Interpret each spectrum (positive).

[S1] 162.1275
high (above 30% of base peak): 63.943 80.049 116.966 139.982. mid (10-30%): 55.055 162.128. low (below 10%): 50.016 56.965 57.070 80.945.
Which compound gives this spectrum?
Tentative composition C11H16N+. May be an in-source fragment. Much of the strong signal is not assigned to this ion. Elutes at 254 s.

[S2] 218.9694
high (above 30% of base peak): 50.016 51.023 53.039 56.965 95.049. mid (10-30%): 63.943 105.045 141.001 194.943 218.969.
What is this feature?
Small ions: 51.023 C4H3+. Ranked ion formulas (unconfirmed): C7H8O2PS2+ (72% of fragment height). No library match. Elutes at 256 s.

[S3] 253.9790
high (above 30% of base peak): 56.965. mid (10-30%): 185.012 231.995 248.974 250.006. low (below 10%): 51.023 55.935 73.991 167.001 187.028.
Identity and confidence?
Probably not a sample metabolite as such: calcium adduct ion, CaC8H8NO4S+. (p = 0.56). Elutes at 258 s.

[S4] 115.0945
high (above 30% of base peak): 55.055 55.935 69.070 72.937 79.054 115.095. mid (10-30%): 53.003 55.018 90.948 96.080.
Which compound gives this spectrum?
[M+H]+ of C6H11NO; best candidate, uncertain: Caprolactam, OC1=NCCCCC1. What was isolated is the M+1 isotope of that ion. (p = 0.67). Elutes at 259 s.

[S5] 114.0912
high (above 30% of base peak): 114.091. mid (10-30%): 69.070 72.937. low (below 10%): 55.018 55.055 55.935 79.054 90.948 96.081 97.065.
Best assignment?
Ion formula C6H12NO+; adduct and structure open. (p = 1.00). Elutes at 259 s.
Peak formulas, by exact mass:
  55.018: C3H3O+ (C3H9N lost)
  55.055: C4H7+ (C2H5NO lost)
  69.070: C5H9+ (CH3NO lost)
  79.054: C6H7+ (H2O + NH3 lost)
  96.081: C6H10N+ (H2O lost)
  97.065: C6H9O+ (NH3 lost)
  114.091: C6H12NO+ (precursor)

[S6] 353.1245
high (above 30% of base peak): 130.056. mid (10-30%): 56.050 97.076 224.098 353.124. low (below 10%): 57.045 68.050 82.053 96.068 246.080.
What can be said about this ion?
Small ions: 97.076 C5H9N2+, 68.050 C4H6N+, 56.050 C3H6N+. No confident formula. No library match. Elutes at 262 s.

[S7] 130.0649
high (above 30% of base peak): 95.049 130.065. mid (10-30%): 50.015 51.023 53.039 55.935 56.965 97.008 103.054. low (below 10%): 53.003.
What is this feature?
Ion formula C9H8N+; adduct and structure open. Elutes at 270 s.

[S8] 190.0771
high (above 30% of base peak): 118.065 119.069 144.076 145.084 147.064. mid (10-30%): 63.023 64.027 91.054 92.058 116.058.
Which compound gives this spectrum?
No confident formula. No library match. Elutes at 272 s.

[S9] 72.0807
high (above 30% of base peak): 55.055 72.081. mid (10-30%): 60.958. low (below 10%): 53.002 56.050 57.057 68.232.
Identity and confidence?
Ion formula C4H10N+; adduct and structure open. (p = 1.00). Elutes at 275 s.
Peak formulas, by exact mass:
  55.055: C4H7+ (NH3 lost)
  72.081: C4H10N+ (precursor)

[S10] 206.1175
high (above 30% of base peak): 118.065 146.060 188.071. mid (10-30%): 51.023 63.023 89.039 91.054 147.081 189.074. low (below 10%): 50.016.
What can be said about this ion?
Tentative composition C12H16NO2+. This scan alone may not settle the call. (p = 0.89). Elutes at 277 s.
Peak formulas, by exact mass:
  51.023: C4H3+
  63.023: C5H3+
  89.039: C7H5+
  91.054: C7H7+
  118.065: C8H8N+ (C4H8O2 lost)
  146.060: C9H8NO+ (C3H8O lost)
  147.081: C10H11O+ (C2H5NO lost)

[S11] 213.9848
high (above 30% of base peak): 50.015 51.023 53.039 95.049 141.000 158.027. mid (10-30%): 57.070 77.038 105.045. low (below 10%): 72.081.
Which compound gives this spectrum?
No confident formula. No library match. Elutes at 282 s.

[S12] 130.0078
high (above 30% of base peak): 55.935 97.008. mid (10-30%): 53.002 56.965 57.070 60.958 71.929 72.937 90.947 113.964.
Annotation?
Reads as inorganic or metal-containing ion. (p = 0.80). Elutes at 288 s.

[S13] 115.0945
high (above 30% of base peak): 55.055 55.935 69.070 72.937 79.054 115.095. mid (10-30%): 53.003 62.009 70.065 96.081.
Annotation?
Ion formula C6H12NO+; adduct and structure open. What was isolated is the M+1 isotope of that ion. (p = 0.98). Elutes at 288 s.

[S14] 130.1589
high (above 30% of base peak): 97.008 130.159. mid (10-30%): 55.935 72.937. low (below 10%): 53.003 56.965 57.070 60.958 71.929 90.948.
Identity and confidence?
Tentative composition C8H20N+. This scan alone may not settle the call. Elutes at 289 s.

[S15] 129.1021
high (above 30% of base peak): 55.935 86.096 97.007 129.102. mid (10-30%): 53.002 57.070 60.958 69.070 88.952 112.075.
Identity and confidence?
C6H13N2O+; most likely C6H12N2O as [M+H]+. No structure assigned. Much of the strong signal is not assigned to this ion. Elutes at 290 s.

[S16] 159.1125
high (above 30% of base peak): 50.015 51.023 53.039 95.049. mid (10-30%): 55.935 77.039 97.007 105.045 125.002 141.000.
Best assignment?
Tentative composition C7H15N2O2+. (p = 0.59). Elutes at 291 s.
Peak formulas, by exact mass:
  50.015: C4H2+•
  51.023: C4H3+
  53.039: C4H5+
  77.039: C6H5+ (CH10N2O2 lost)
  95.049: C6H7O+ (CH8N2O lost)

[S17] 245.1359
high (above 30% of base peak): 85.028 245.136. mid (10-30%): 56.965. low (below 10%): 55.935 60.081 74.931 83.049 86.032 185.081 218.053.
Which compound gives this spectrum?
Small ions: 60.081 C3H10N+. No confident formula. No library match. Elutes at 294 s.

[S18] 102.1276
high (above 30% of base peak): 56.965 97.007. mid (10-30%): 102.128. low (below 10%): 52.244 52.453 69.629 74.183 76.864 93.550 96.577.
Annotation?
Tentative composition C6H16N+. This scan alone may not settle the call. Much of the strong signal is not assigned to this ion. Elutes at 295 s.

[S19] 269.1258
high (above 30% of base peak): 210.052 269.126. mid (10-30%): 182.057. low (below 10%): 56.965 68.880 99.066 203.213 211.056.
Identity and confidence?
[M+Na]+ of C14H18N2O2, probably Hypaphorine, C[N+](C)(C)C(Cc1c[nH]c2ccccc12)C(=O)O. (p = 0.80). Elutes at 296 s.
Peak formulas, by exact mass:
  182.057: C10H9NNaO+ (C4H9NO lost)
  210.052: C11H9NNaO2+ (C3H9N lost)
  269.126: C14H18N2NaO2+ (precursor)
Chance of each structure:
  Hypaphorine, C[N+](C)(C)C(Cc1c[nH]c2ccccc12)C(=O)O as [M+Na]+, p=0.80
  3-(1H-indol-3-yl)-2-(propylamino)propanoic acid, CCCNC(Cc1c[nH]c2ccccc12)C(=O)O as [M+Na]+, p=0.07
  not listed, p=0.13

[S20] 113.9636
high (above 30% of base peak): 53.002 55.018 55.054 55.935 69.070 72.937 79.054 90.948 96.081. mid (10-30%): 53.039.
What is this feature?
Probably not a sample metabolite as such: iron adduct ion, FeC2H4NO+. (p = 0.93). Elutes at 299 s.

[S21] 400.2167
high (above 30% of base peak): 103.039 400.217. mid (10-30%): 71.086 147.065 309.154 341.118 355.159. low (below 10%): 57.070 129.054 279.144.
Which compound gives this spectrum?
C16H34NO10+; most likely C16H30O10 as [M+NH4]+. No structure assigned. (p = 0.70). Elutes at 304 s.
Peak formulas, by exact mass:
  57.070: C4H9+
  71.086: C5H11+
  103.039: C4H7O3+
  129.054: C6H9O3+
  147.065: C6H11O4+
  279.144: C12H23O7+
  309.154: C13H25O8+ (C3H9NO2 lost)
  355.159: C14H27O10+ (C2H7N lost)
  400.217: C16H34NO10+ (precursor)

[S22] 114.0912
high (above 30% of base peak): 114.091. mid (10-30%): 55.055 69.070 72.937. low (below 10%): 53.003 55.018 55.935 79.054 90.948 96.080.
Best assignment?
Ion formula C6H12NO+; adduct and structure open. (p = 1.00). Elutes at 306 s.
Peak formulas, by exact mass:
  53.003: C3HO+ (C3H11N lost)
  55.018: C3H3O+ (C3H9N lost)
  55.055: C4H7+ (C2H5NO lost)
  69.070: C5H9+ (CH3NO lost)
  79.054: C6H7+ (H2O + NH3 lost)
  96.080: C6H10N+ (H2O lost)
  114.091: C6H12NO+ (precursor)

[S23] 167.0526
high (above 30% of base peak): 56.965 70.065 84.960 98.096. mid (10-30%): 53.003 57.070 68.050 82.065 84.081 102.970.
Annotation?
No confident formula. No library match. Elutes at 309 s.

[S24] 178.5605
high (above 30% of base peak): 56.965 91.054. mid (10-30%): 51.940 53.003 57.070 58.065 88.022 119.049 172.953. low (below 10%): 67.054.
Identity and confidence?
No confident formula. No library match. Elutes at 310 s.

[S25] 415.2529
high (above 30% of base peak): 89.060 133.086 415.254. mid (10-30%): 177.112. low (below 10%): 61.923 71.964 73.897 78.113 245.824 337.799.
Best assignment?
[M+H]+ of C18H38O10, probably Nonaethylene glycol, OCCOCCOCCOCCOCCOCCOCCOCCOCCO. (p = 0.90). Elutes at 323 s.
Peak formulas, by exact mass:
  89.060: C4H9O2+ (*CCOCCO)
  133.086: C6H13O3+ (*CCOCCOCCO)
  177.112: C8H17O4+ (*CCOCCOCCOCCO)
  415.254: C18H39O10+ (precursor)
Chance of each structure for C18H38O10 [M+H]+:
  Nonaethylene glycol, OCCOCCOCCOCCOCCOCCOCCOCCOCCO, p=0.90
  not listed, p=0.10

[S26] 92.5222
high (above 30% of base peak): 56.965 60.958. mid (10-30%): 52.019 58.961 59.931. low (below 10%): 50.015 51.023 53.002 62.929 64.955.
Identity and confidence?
No confident formula. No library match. Elutes at 330 s.

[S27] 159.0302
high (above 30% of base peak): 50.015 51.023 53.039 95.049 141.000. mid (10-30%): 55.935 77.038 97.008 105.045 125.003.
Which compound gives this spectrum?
Ion formula C6H8NO2S+; adduct and structure open. Class: Benzene and substituted derivatives. What was isolated is the M+1 isotope of that ion. (p = 0.98). Elutes at 331 s.

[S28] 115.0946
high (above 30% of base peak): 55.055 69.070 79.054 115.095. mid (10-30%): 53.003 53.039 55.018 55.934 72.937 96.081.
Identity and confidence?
[M+H]+ of C6H11NO; best candidate, uncertain: Caprolactam, OC1=NCCCCC1. What was isolated is the M+1 isotope of that ion. (p = 0.67). Elutes at 337 s.

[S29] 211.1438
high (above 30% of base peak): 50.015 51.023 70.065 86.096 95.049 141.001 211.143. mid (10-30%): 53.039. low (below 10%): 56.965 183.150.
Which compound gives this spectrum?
[M+H]+ of C11H18N2O2; a weak lead is Cyclo(proline-leucine), CC(C)CC1NC(=O)C2CCCN2C1=O or something close to it. Class: Carboxylic acids and derivatives. (p = 0.62). Elutes at 352 s.
Peak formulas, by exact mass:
  50.015: C4H2+•
  51.023: C4H3+
  53.039: C4H5+
  70.065: C4H8N+
  86.096: C5H12N+
  95.049: C6H7O+
  183.150: C10H19N2O+ (CO lost)
  211.143: C11H19N2O2+ (precursor)
Chance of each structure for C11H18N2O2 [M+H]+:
  Cyclo(proline-leucine), CC(C)CC1NC(=O)C2CCCN2C1=O, p=0.39
  CC(C)C1CC(=O)N2CCCC2C(=O)N1, p=0.04
  not listed, p=0.57

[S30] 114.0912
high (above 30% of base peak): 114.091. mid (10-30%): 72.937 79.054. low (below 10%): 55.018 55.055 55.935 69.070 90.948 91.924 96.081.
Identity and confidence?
[M+H]+ of C6H11NO; best candidate, uncertain: Caprolactam, OC1=NCCCCC1. (p = 0.59). Elutes at 352 s.
Peak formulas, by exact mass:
  55.018: C3H3O+ (C3H9N lost)
  55.055: C4H7+ (C2H5NO lost)
  69.070: C5H9+ (CH3NO lost)
  79.054: C6H7+ (H2O + NH3 lost)
  96.081: C6H10N+ (H2O lost)
  114.091: C6H12NO+ (precursor)
Chance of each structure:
  Caprolactam, OC1=NCCCCC1 as [M+H]+, p=0.59
  Aminocaproic acid, NCCCCCC(=O)O as [M+H-H2O]+, p=0.04
  not listed, p=0.37

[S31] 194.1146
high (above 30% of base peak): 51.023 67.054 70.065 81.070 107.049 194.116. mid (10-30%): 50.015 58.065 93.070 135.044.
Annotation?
Tentative composition C11H16NO2+. (p = 0.83). Elutes at 361 s.
Peak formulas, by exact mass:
  50.015: C4H2+•
  51.023: C4H3+
  58.065: C3H8N+
  67.054: C5H7+
  70.065: C4H8N+
  81.070: C6H9+
  93.070: C7H9+
  107.049: C7H7O+ (C4H9NO lost)
  135.044: C8H7O2+ (C3H9N lost)
  194.116: C11H16NO2+ (precursor)

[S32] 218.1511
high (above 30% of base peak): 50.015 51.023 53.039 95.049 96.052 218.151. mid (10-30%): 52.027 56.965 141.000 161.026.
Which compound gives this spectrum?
Tentative composition C12H21NNaO+. Another ion of the same compound would help confirm this. (p = 0.88). Elutes at 365 s.
Peak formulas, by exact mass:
  50.015: C4H2+•
  51.023: C4H3+
  53.039: C4H5+
  95.049: C6H7O+
  218.151: C12H21NNaO+ (precursor)

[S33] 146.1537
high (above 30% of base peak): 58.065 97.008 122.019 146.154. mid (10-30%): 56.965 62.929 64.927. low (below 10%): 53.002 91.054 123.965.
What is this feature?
Tentative composition C8H20NO+. Much of the strong signal is not assigned to this ion. Elutes at 365 s.

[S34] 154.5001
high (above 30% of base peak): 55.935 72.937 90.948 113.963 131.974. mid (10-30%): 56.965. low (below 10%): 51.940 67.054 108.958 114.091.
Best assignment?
Reads as inorganic or metal-containing ion. (p = 0.80). Elutes at 367 s.

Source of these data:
Sample origin: Homo sapiens
Instrument: Q Exactive
Clinical group: first episode psychosis
Material: plasma
Study: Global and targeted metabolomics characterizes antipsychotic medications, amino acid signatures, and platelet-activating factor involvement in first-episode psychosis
